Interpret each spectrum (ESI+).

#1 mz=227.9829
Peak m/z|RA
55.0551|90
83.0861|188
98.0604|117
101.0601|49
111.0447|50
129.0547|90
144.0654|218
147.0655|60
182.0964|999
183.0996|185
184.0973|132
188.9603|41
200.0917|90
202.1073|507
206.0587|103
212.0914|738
Not annotated. tR 28.8 min.

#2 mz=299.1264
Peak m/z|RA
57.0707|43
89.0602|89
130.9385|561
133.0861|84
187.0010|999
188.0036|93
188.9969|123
Small ions: 133.0861 C6H13O3+, 89.0602 C4H9O2+. tR 29.0 min.

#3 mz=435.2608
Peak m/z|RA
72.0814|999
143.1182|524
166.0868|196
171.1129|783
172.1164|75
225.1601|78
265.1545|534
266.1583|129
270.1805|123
Small ions: 171.1129 C8H15N2O2+, 143.1182 C7H15N2O+, 72.0814 C4H10N+. tR 31.3 min.

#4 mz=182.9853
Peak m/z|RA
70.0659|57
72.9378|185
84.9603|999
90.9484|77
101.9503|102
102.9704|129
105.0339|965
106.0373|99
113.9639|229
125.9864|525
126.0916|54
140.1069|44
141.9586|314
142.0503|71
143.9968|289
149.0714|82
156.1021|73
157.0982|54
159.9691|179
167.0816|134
No annotation. tR 29.4 min.

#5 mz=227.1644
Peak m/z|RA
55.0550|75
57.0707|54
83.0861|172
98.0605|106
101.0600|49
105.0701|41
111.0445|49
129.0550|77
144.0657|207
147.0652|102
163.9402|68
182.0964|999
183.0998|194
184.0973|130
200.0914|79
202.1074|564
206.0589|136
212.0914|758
Small ions: 129.0550 C6H9O3+, 83.0861 C6H11+. tR 28.2 min.

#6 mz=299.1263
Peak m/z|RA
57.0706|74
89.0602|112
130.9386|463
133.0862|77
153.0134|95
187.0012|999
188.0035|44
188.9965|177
Small ions: 133.0862 C6H13O3+, 89.0602 C4H9O2+. tR 24.7 min.

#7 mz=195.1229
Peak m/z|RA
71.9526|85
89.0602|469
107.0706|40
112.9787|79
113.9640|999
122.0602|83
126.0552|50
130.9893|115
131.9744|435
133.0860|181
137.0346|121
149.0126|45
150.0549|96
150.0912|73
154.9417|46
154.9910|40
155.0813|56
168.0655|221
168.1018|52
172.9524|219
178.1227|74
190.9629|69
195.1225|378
Small ions: 133.0860 C6H13O3+, 122.0602 C7H8NO+, 89.0602 C4H9O2+. Commonly read as 133.0860 (polyethylene glycol unit), 89.0602 (polyethylene glycol unit), though other structures fit. tR 27.2 min.

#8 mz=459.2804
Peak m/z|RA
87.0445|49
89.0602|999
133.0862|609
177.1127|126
Small ions: 133.0862 C6H13O3+, 89.0602 C4H9O2+. Commonly read as 133.0862 (polyethylene glycol unit), 89.0602 (polyethylene glycol unit), though other structures fit. Tentative formulas, best first: C24H43O6S+ 0.61. Top candidate: [M+H]+ of C24H42O6S. tR 30.3 min.

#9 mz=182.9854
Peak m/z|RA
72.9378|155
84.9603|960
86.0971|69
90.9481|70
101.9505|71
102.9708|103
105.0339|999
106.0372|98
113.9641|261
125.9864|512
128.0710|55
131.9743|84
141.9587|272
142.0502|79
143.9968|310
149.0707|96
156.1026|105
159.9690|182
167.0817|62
No confident match or formula. tR 23.4 min.

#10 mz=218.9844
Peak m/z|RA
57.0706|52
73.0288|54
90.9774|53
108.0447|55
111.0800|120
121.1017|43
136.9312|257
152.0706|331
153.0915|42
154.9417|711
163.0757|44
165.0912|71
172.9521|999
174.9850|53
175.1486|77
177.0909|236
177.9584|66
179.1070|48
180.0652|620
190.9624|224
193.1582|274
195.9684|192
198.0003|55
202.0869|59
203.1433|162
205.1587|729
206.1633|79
No confident match or formula. tR 30.9 min.

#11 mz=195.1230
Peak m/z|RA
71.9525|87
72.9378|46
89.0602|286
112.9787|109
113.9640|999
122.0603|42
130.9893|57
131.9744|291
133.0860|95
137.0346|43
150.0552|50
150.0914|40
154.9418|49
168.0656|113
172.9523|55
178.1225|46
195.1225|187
Small ions: 133.0860 C6H13O3+, 89.0602 C4H9O2+. Commonly read as 89.0602 (polyethylene glycol unit), though other structures fit. tR 31.3 min.

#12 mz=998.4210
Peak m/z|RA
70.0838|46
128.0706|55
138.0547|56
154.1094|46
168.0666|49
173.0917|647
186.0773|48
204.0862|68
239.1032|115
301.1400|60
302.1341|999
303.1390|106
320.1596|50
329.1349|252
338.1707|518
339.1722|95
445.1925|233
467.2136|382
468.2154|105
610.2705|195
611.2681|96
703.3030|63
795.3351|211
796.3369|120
Losses from the precursor: C8H13NO5 to 795.3351. Small ions: 173.0917 C7H13N2O3+, 138.0547 C7H8NO2+, 128.0706 C6H10NO2+. tR 27.7 min.

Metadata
Organism: Clostridium difficile
MS platform: UHPLC dionex 3000- qExactive Focus
Strain: 630Δerm
Medium: sporulation medium
Genotype: csfV ΔpgdA double mutant
Time: 6 h exponential growth
Material: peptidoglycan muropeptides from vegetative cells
Dataset: 2020 LCMS CdifficilePGs deacetylation
Keywords: N-deacetylase, Lysozyme, peptidoglycan
